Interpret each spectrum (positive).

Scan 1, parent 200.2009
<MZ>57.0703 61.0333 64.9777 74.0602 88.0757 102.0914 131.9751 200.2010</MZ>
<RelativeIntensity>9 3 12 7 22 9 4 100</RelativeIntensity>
<ann>"C4H9+" "" "" "C3H8NO+" "C4H10NO+" "C5H12NO+" "" "C12H26NO+ (precursor)"</ann>
Interpretation: Likely Dodecanamide, CCCCCCCCCCCC(N)=O or a close isomer (C12H25NO, [M+H]+). It comes off at 6.0 min.
Candidates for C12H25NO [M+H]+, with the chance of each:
Dodecanamide, CCCCCCCCCCCC(N)=O (79%)
not listed (21%)

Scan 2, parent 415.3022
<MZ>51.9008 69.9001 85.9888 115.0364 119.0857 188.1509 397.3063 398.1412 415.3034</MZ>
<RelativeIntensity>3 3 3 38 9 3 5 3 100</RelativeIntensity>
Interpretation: Low-mass fragments fit 119.0857 C9H11+. It comes off at 6.3 min.

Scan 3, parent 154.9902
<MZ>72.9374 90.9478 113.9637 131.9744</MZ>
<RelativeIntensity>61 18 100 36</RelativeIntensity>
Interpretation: Reads as inorganic or metal-containing ion. It comes off at 5.5 min.

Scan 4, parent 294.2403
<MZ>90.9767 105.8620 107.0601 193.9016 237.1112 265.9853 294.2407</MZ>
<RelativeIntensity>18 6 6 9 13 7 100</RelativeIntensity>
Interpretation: Composition C16H33NNaO2+; not identified further. Another ion of the same compound would help confirm this. It comes off at 6.4 min.

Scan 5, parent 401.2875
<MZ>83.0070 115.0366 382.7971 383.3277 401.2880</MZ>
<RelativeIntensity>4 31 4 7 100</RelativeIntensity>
<ann>"" "C3H8NaO3+" "" "" "C20H42NaO6+ (precursor)"</ann>
Interpretation: C20H42NaO6+; most likely C20H42O6 as [M+Na]+. No structure assigned. A better scan would help confirm this. It comes off at 6.0 min.

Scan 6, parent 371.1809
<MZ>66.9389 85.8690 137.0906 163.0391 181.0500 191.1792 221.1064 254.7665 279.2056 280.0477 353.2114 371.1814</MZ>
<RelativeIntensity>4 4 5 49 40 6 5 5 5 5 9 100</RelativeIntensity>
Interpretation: Tentative formulas, best first: C17H27N2O7+ (47% of fragment height). It comes off at 5.8 min.

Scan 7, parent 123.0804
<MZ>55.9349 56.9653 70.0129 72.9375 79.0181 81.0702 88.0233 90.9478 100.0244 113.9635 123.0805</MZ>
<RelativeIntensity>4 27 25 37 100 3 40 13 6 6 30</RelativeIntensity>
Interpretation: C8H11O+; most likely C8H10O as [M+H]+. No structure assigned. Some main peaks are unassigned, so the spectrum may be mixed. It comes off at 6.1 min.

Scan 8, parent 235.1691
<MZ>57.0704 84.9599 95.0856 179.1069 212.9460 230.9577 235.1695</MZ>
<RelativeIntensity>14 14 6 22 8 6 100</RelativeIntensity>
<ann>"C4H9+ (*C(C)(C)C)" "" "C7H11+" "C11H15O2+ (*c1cc(C=O)cc(C(C)(C)C)c1O)" "" "" "C15H23O2+ (precursor)"</ann>
Interpretation: [M+H]+ of C15H22O2, probably 3,5-Ditert-butyl-4-hydroxybenzaldehyde, CC(C)(C)c1cc(C=O)cc(C(C)(C)C)c1O. It comes off at 6.2 min.
Candidates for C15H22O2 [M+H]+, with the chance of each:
3,5-Ditert-butyl-4-hydroxybenzaldehyde, CC(C)(C)c1cc(C=O)cc(C(C)(C)C)c1O (80%)
3,5-Di-tert-butylsalicylaldehyde, CC(C)(C)c1cc(C=O)c(O)c(C(C)(C)C)c1 (6%)
not listed (14%)

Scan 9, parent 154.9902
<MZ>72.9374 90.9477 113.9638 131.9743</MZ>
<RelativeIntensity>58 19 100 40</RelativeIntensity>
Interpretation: Reads as inorganic or metal-containing ion. It comes off at 6.0 min.

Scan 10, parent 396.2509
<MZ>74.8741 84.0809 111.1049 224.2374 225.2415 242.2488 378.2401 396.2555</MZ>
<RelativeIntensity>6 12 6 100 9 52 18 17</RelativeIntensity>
<ann>"" "C5H10N+" "" "C15H30N+" "" "C15H32NO+" "C18H37NO5P+" "C18H39NO6P+ (precursor)"</ann>
Interpretation: C18H39NO6P+; most likely C18H38NO6P as [M+H]+. No structure assigned. It comes off at 5.4 min.

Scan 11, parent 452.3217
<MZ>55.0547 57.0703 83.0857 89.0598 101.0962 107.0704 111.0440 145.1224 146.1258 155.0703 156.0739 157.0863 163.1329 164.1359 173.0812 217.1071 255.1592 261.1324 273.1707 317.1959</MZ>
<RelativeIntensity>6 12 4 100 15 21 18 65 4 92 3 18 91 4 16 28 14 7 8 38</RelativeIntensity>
<ann>"C4H7+" "C4H9+ (*CCCC)" "" "C4H9O2+" "C6H13O+ (*CCOCCCC)" "C4H11O3+" "C6H7O2+" "C8H17O2+ (*CCOCCOCCCC)" "" "C8H11O3+" "" "C8H13O3+" "C8H19O3+ (*OCCOCCOCCCC)" "" "C8H13O4+" "C10H17O5+" "" "" "" ""</ann>
Interpretation: [M+NH4]+ of C22H42O8, probably Bis[2-(2-butoxyethoxy)ethyl] hexandioate, CCCCOCCOCCOC(=O)CCCCC(=O)OCCOCCOCCCC. It comes off at 6.3 min.
Candidates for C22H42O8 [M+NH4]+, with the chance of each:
Bis[2-(2-butoxyethoxy)ethyl] hexandioate, CCCCOCCOCCOC(=O)CCCCC(=O)OCCOCCOCCCC (71%)
bis[2-(2-butoxyethoxy)ethyl] 2-propylpropanedioate, CCCCOCCOCCOC(=O)C(CCC)C(=O)OCCOCCOCCCC (3%)
not listed (26%)

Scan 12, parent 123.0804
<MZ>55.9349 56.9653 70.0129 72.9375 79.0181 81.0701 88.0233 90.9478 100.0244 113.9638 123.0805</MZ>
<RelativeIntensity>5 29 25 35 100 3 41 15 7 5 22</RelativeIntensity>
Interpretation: C8H11O+; most likely C8H10O as [M+H]+. No structure assigned. Some main peaks are unassigned, so the spectrum may be mixed. It comes off at 5.6 min.

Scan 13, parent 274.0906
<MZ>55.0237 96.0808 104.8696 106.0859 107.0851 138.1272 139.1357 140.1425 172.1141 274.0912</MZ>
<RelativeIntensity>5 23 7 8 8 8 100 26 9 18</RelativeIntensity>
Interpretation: Low-mass fragments fit 107.0851 C8H11+, 106.0859 C4H12NO2+, 96.0808 C6H10N+. Tentative formulas, best first: C9H17NNaO7+ (57% of fragment height). It comes off at 5.7 min.

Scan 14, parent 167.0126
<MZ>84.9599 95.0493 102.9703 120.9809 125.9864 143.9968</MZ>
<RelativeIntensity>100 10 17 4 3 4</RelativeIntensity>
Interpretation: Reads as inorganic or metal-containing ion. It comes off at 5.6 min.

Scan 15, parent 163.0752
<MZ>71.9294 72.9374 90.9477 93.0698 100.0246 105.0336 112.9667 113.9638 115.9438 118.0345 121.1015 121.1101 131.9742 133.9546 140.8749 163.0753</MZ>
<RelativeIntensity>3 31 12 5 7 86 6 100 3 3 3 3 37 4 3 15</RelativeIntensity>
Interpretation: Composition C10H11O2+; not identified further. Some main peaks are unassigned, so the spectrum may be mixed. It comes off at 6.5 min.

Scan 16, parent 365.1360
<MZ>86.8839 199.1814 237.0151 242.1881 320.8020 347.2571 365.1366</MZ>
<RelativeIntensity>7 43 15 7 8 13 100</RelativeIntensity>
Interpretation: Ion formula probably C20H22NaO5+. A better scan would help confirm this. It comes off at 6.5 min.

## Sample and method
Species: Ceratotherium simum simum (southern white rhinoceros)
MS platform: Q Exactive
Study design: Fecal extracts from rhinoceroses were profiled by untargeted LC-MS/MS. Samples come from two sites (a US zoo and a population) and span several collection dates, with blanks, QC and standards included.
This injection: health: healthy; sex: male; extract: methanol-water (1:1); material: feces; method: C18 reverse phase, positive ESI, Q Exactive
Dataset: SD Zoo - Rhino fecal samples 2019
